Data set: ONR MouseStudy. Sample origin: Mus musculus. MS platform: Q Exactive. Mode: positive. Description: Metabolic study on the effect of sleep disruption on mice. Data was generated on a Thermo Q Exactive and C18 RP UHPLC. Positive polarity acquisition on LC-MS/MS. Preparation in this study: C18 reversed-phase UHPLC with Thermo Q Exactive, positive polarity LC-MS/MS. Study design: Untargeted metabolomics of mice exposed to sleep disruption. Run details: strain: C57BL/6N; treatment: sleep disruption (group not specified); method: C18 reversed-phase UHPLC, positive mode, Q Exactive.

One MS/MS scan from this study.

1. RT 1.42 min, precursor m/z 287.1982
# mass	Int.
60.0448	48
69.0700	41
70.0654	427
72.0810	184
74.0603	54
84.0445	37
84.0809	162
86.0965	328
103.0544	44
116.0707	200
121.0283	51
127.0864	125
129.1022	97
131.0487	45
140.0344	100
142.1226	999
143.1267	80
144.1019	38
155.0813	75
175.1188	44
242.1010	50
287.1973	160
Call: C14H27N2O4+; most likely C14H26N2O4 as [M+H]+. No structure assigned. (p = 0.74).
Peaks: 287.1973 C14H27N2O4+ precursor | 155.0813 C7H11N2O2+ | 142.1226 C8H16NO+ | 140.0344 C6H6NO3+ | 131.0487 C9H7O+ | 129.1022 C6H13N2O+ | 127.0864 C6H11N2O+ | 121.0283 C7H5O2+ | 116.0707 C5H10NO2+ | 103.0544 C8H7+ | 86.0965 C5H12N+ | 84.0809 C5H10N+ | 74.0603 C3H8NO+ | 72.0810 C4H10N+ | 70.0654 C4H8N+ | 69.0700 C5H9+ | 60.0448 C2H6NO+
